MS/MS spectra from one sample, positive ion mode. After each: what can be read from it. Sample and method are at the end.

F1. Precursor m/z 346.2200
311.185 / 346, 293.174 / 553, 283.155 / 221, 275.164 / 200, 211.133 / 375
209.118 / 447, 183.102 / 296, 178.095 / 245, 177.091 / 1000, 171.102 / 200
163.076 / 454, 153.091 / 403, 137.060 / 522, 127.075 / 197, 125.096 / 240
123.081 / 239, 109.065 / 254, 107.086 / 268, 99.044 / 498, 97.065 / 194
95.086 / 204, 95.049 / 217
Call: Ion formula probably C17H32NO6+. A better scan would help confirm this. Estimated probability 0.73. Retention 164 s.
Peak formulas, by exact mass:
- 95.049: C6H7O+
- 95.086: C7H11+
- 97.065: C6H9O+
- 99.044: C5H7O2+
- 107.086: C8H11+
- 109.065: C7H9O+
- 127.075: C7H11O2+
- 137.060: C8H9O2+
- 153.091: C9H13O2+
- 163.076: C10H11O2+
- 171.102: C9H15O3+
- 177.091: C11H13O2+
- 183.102: C10H15O3+
- 211.133: C12H19O3+
- 275.164: C17H23O3+ (loss of H9NO3)
- 283.155: C15H23O5+ (loss of C2H9NO)
- 293.174: C17H25O4+ (loss of 2 H2O + NH3)
- 311.185: C17H27O5+ (loss of H2O + NH3)

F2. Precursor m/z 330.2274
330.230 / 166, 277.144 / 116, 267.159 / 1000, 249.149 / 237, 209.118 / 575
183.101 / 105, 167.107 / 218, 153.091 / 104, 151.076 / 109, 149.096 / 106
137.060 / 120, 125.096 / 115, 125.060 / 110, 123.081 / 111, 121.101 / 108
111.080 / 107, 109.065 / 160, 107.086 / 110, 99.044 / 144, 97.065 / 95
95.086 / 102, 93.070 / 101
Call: C17H32NO5+; most likely C17H28O5 as [M+NH4]+. No structure assigned. Estimated probability 0.83. Retention 157 s.
Chance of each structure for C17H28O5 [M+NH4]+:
- Arteether, CCOC1OC2OC3(C)CCC4C(C)CCC(C1C)C24OO3 (0.22)
- other (0.78)
Peak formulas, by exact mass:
- 93.070: C7H9+
- 95.086: C7H11+
- 97.065: C6H9O+
- 99.044: C5H7O2+
- 107.086: C8H11+
- 109.065: C7H9O+
- 111.080: C7H11O+
- 125.060: C7H9O2+
- 137.060: C8H9O2+
- 149.096: C10H13O+
- 151.076: C9H11O2+
- 153.091: C9H13O2+
- 167.107: C10H15O2+
- 183.101: C10H15O3+
- 249.149: C15H21O3+ (loss of C2H11NO2)
- 267.159: C15H23O4+ (loss of C2H9NO)
- 330.230: C17H32NO5+ precursor

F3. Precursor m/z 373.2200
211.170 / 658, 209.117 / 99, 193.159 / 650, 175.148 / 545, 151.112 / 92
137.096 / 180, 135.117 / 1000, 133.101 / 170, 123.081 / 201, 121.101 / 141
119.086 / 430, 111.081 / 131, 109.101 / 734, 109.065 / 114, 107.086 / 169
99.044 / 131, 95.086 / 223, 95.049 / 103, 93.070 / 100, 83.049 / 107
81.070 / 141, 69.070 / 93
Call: C19H33O7+; most likely C19H32O7 as [M+H]+. No structure assigned. Likely class: Fatty Acyls. Estimated probability 0.95. Retention 165 s.
Chance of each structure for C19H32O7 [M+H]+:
- CC1=CC(=O)CC(C)(C)C1CCC(C)OC1OC(CO)C(O)C(O)C1O (0.12)
- other (0.88)
Peak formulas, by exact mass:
- 69.070: C5H9+
- 81.070: C6H9+
- 83.049: C5H7O+
- 93.070: C7H9+
- 95.049: C6H7O+
- 95.086: C7H11+
- 99.044: C5H7O2+
- 107.086: C8H11+
- 109.065: C7H9O+
- 109.101: C8H13+
- 111.081: C7H11O+
- 119.086: C9H11+
- 135.117: C10H15+
- 137.096: C9H13O+
- 151.112: C10H15O+
- 175.148: C13H19+
- 193.159: C13H21O+
- 209.117: C12H17O3+
- 211.170: C13H23O2+

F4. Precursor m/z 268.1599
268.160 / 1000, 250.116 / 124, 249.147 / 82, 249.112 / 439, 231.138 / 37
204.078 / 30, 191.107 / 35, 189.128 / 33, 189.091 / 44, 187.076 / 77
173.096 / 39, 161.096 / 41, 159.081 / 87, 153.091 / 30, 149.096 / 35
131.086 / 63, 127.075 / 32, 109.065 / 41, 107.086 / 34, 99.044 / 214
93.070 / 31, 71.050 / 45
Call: No confident match or formula. Retention 149 s.

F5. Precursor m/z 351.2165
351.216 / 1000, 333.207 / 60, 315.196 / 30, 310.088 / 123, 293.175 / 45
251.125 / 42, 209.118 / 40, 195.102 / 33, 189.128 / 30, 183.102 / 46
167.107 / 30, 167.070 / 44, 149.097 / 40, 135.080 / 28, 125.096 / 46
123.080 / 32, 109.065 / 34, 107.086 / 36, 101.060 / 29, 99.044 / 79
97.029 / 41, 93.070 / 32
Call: The ion is C20H31O5+. A better scan would help confirm this. Estimated probability 0.98. Retention 161 s.
Peak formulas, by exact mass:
- 93.070: C7H9+
- 97.029: C5H5O2+
- 99.044: C5H7O2+
- 101.060: C5H9O2+
- 107.086: C8H11+
- 109.065: C7H9O+
- 149.097: C10H13O+
- 167.070: C9H11O3+
- 167.107: C10H15O2+
- 183.102: C10H15O3+
- 189.128: C13H17O+
- 195.102: C11H15O3+
- 209.118: C12H17O3+
- 293.175: C17H25O4+ (loss of C3H6O)
- 315.196: C20H27O3+ (loss of 2 H2O)
- 333.207: C20H29O4+ (loss of H2O)
- 351.216: C20H31O5+ precursor

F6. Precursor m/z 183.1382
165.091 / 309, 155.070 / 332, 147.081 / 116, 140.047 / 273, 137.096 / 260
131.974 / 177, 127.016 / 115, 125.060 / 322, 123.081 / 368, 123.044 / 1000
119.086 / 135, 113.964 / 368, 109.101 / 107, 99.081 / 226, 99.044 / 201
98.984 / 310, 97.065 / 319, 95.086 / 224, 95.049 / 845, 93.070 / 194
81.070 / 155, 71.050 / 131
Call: C11H19O2+; most likely C11H18O2 as [M+H]+. No structure assigned. Estimated probability 0.76. Retention 165 s.
Peak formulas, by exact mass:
- 71.050: C4H7O+
- 81.070: C6H9+
- 93.070: C7H9+ (loss of C4H10O2)
- 95.049: C6H7O+ (loss of C5H12O)
- 95.086: C7H11+ (loss of C4H8O2)
- 97.065: C6H9O+ (loss of C5H10O)
- 99.044: C5H7O2+ (loss of C6H12)
- 99.081: C6H11O+ (loss of C5H8O)
- 109.101: C8H13+ (loss of C3H6O2)
- 119.086: C9H11+ (loss of C2H8O2)
- 125.060: C7H9O2+ (loss of C4H10)
- 137.096: C9H13O+ (loss of C2H6O)

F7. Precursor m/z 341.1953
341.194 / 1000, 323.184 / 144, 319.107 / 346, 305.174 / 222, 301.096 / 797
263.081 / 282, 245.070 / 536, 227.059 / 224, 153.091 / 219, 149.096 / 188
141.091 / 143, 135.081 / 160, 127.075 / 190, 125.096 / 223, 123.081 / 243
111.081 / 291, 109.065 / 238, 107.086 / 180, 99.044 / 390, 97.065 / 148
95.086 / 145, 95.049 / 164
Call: Neutral losses: H2O to 323.184, 2 H2O to 305.174. By mass alone: 141.091 C8H13O2+, 107.086 C8H11+, 95.086 C7H11+. Retention 158 s.

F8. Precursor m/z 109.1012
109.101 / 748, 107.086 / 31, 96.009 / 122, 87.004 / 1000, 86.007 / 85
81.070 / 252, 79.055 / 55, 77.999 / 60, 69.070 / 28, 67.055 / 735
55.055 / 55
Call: The ion is C8H13+. Retention 149 s.

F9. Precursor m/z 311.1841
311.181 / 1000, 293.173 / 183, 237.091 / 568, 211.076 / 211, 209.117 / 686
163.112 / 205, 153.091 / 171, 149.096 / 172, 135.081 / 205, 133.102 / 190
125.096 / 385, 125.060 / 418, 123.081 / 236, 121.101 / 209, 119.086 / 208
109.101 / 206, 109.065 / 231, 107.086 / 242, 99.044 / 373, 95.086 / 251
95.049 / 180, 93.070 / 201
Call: Neutral losses: H2O to 293.173. By mass alone: 163.112 C11H15O+, 149.096 C10H13O+, 119.086 C9H11+, 109.101 C8H13+, 107.086 C8H11+, 95.086 C7H11+, 93.070 C7H9+. Retention 164 s.

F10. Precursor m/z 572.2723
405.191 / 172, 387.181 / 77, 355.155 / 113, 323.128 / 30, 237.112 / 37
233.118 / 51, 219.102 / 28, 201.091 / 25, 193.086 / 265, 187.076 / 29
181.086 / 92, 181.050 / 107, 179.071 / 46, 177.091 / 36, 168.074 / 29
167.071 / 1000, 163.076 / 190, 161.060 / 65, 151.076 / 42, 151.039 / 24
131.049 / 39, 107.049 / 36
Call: [M+NH4]+ of C27H38O12; a weak lead is Ssioriside, COc1cc(CC(CO)C(COC2OCC(O)C(O)C2O)Cc2cc(OC)c(O)c(OC)c2)cc(OC)c1O or something close to it. Likely class: Lignan glycosides. Estimated probability 0.69. Retention 156 s.
Chance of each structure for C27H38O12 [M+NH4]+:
- Ssioriside, COc1cc(CC(CO)C(COC2OCC(O)C(O)C2O)Cc2cc(OC)c(O)c(OC)c2)cc(OC)c1O (0.69)
- other (0.31)
Peak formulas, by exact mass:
- 151.076: C9H11O2+
- 161.060: C10H9O2+
- 163.076: C10H11O2+
- 167.071: C9H11O3+
- 179.071: C10H11O3+
- 181.050: C9H9O4+
- 181.086: C10H13O3+
- 193.086: C11H13O3+
- 233.118: C14H17O3+
- 405.191: C22H29O7+

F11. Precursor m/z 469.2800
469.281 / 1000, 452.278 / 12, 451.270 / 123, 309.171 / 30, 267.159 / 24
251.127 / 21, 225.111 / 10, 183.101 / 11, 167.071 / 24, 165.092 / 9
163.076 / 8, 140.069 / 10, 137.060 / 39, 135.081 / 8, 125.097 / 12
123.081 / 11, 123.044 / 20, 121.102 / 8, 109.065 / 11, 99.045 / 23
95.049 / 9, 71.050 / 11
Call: Candidate ion formulas, none certain: C26H37N4O4+ (score 0.30, explains 100%). Neutral losses: H2O to 451.270. By mass alone: 165.092 C10H13O2+, 109.065 C7H9O+, 99.045 C5H7O2+, 71.050 C4H7O+. Retention 163 s.

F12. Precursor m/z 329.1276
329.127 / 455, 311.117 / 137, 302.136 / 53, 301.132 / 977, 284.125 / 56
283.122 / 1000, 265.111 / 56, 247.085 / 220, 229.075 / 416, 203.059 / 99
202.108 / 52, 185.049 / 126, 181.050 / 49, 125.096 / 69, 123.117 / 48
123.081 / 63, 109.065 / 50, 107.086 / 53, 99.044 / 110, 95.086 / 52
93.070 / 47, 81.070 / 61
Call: Likely metal adduct ion. A better scan would help confirm this. Estimated probability 0.71. Retention 152 s.

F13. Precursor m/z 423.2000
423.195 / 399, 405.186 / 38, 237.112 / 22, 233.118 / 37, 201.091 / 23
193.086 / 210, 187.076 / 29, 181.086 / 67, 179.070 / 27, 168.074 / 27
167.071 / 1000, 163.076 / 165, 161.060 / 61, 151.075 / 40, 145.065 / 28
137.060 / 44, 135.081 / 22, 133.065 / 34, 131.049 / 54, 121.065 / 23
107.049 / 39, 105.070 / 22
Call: [M+H]+ of C22H30O8; best candidate, uncertain: 5,5'-Dimethoxysecoisolariciresinol, COc1cc(CC(CO)C(CO)Cc2cc(OC)c(O)c(OC)c2)cc(OC)c1O. Likely class: Dibenzylbutane lignans. Estimated probability 0.56. Retention 157 s.
Chance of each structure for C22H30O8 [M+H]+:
- 5,5'-Dimethoxysecoisolariciresinol, COc1cc(CC(CO)C(CO)Cc2cc(OC)c(O)c(OC)c2)cc(OC)c1O (0.56)
- COc1cc(CC(O)C(O)CC(O)CCc2cc(OC)c(O)c(OC)c2)ccc1O (0.04)
- other (0.40)
Peak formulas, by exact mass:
- 131.049: C9H7O+
- 137.060: C8H9O2+
- 161.060: C10H9O2+
- 163.076: C10H11O2+
- 167.071: C9H11O3+
- 181.086: C10H13O3+
- 193.086: C11H13O3+

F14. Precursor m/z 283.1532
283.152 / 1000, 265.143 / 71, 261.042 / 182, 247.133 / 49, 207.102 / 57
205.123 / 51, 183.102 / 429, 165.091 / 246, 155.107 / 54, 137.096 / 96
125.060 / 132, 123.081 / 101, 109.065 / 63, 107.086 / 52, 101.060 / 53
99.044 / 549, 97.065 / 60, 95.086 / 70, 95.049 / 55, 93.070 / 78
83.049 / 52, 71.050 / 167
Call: Candidate ion formulas, none certain: C15H23O5+ (score 0.87, explains 94%). Under C15H23O5+: peaks explained: 265.143 C15H21O4+, 247.133 C15H19O3+, 207.102 C12H15O3+, 205.123 C13H17O2+, 183.102 C10H15O3+, 165.091 C10H13O2+, 155.107 C9H15O2+, 137.096 C9H13O+, 125.060 C7H9O2+, 109.065 C7H9O+, 107.086 C8H11+, 101.060 C5H9O2+, 99.044 C5H7O2+, 97.065 C6H9O+, 95.086 C7H11+, 95.049 C6H7O+, 93.070 C7H9+, 83.049 C5H7O+, 71.050 C4H7O+. Neutral losses: H2O to 265.143, C6H10O4 to 137.096. Retention 164 s.

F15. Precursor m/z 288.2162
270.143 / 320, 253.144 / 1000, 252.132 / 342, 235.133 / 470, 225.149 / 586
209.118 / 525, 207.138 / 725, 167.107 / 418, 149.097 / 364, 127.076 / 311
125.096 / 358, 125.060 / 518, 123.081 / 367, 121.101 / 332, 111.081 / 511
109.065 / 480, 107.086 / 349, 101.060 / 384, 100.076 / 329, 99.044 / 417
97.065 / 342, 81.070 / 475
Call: Ion formula probably C15H30NO4+. A better scan would help confirm this. Estimated probability 0.75. Retention 160 s.
Peak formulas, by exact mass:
- 81.070: C6H9+
- 97.065: C6H9O+
- 99.044: C5H7O2+
- 101.060: C5H9O2+
- 107.086: C8H11+
- 109.065: C7H9O+
- 111.081: C7H11O+
- 125.060: C7H9O2+
- 127.076: C7H11O2+
- 149.097: C10H13O+
- 207.138: C13H19O2+ (loss of C2H11NO2)
- 225.149: C13H21O3+ (loss of C2H9NO)

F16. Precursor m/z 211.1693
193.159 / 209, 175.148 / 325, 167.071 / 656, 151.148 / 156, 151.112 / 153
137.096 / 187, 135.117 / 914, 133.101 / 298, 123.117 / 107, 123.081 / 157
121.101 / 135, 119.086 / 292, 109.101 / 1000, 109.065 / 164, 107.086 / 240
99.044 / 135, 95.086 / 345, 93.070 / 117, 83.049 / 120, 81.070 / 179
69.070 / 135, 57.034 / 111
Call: C13H23O2+; most likely C13H22O2 as [M+H]+. No structure assigned. Estimated probability 0.82. Retention 161 s.
Peak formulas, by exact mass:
- 57.034: C3H5O+
- 69.070: C5H9+
- 81.070: C6H9+
- 83.049: C5H7O+
- 93.070: C7H9+
- 95.086: C7H11+
- 99.044: C5H7O2+
- 107.086: C8H11+
- 109.065: C7H9O+
- 109.101: C8H13+
- 123.117: C9H15+ (loss of C4H8O2)
- 135.117: C10H15+ (loss of C3H8O2)
- 137.096: C9H13O+ (loss of C4H10O)
- 151.112: C10H15O+ (loss of C3H8O)
- 151.148: C11H19+ (loss of C2H4O2)
- 175.148: C13H19+ (loss of 2 H2O)
- 193.159: C13H21O+ (loss of H2O)

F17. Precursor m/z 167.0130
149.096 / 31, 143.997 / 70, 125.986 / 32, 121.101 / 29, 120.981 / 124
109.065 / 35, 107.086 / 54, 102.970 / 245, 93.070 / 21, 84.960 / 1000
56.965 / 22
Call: Likely inorganic or metal-containing ion. Estimated probability 0.80. Retention 155 s.

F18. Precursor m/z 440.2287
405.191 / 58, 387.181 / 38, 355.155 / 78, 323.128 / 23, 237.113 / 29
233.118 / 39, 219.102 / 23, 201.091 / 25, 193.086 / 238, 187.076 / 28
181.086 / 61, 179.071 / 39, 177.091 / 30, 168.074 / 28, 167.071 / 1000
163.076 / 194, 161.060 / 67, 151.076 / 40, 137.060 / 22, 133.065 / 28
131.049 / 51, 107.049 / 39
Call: [M+NH4]+ of C22H30O8; best candidate, uncertain: 5,5'-Dimethoxysecoisolariciresinol, COc1cc(CC(CO)C(CO)Cc2cc(OC)c(O)c(OC)c2)cc(OC)c1O. Likely class: Dibenzylbutane lignans. Estimated probability 0.54. Retention 162 s.
Chance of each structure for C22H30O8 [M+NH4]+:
- 5,5'-Dimethoxysecoisolariciresinol, COc1cc(CC(CO)C(CO)Cc2cc(OC)c(O)c(OC)c2)cc(OC)c1O (0.54)
- other (0.46)
Peak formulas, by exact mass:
- 131.049: C9H7O+
- 161.060: C10H9O2+
- 163.076: C10H11O2+
- 167.071: C9H11O3+
- 181.086: C10H13O3+
- 193.086: C11H13O3+
- 355.155: C21H23O5+ (loss of CH11NO3)
- 405.191: C22H29O7+ (loss of H2O + NH3)

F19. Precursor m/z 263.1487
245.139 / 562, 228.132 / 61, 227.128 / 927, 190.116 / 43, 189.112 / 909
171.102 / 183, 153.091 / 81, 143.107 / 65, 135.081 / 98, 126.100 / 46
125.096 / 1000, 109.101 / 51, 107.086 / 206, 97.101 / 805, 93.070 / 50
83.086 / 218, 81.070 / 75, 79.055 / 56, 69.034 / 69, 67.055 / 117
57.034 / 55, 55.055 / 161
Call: Probably MG 9:1;O2, C12H22O6, as [M+H]+. Estimated probability 0.78. Retention 158 s.
Peak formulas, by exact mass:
- 55.055: C4H7+
- 57.034: C3H5O+
- 67.055: C5H7+
- 69.034: C4H5O+
- 79.055: C6H7+
- 81.070: C6H9+
- 83.086: C6H11+
- 93.070: C7H9+
- 97.101: C7H13+
- 107.086: C8H11+
- 109.101: C8H13+
- 143.107: C8H15O2+
- 153.091: C9H13O2+
- 171.102: C9H15O3+ (loss of C3H8O3)
- 189.112: C9H17O4+ (loss of C3H6O2)
- 227.128: C12H19O4+ (loss of 2 H2O)
- 245.139: C12H21O5+ (loss of H2O)

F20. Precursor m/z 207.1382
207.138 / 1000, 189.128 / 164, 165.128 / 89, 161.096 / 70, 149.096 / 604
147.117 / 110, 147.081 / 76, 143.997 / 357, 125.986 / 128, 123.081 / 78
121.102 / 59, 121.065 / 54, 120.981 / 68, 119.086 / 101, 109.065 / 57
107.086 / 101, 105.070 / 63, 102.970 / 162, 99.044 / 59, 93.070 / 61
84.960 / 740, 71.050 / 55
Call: The ion is C13H19O2+. Retention 159 s.

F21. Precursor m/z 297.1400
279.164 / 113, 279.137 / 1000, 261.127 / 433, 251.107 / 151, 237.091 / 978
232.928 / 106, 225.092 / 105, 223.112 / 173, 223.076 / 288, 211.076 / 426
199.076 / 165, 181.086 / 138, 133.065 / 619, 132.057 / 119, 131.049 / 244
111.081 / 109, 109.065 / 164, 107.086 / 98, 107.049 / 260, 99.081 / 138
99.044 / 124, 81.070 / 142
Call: By mass alone: 107.086 C8H11+, 81.070 C6H9+. Retention 149 s.

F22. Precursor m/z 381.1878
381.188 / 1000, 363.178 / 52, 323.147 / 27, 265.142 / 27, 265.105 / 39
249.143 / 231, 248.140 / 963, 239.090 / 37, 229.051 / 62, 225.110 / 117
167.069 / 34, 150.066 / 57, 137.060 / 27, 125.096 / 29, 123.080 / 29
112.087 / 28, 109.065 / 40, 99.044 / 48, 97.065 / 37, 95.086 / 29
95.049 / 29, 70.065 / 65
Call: C18H30NaO7+; most likely C18H30O7 as [M+Na]+. No structure assigned. A better scan would help confirm this. Estimated probability 0.73. Retention 163 s.
Peak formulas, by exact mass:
- 99.044: C5H7O2+
- 109.065: C7H9O+
- 225.110: C10H18NaO4+
- 265.105: C12H18NaO5+
- 363.178: C18H28NaO6+ (loss of H2O)
- 381.188: C18H30NaO7+ precursor

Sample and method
Organism or sample type: Homo sapiens
Acquired on: Q Exactive
Sample: method: C18 positive ESI, Q Exactive; material: anal region; clinical group: healthy; extract: ethanol-water (9:1)
Data set: Amerindians UrbanizationGradient
Keywords: feces, urine, skin, urban
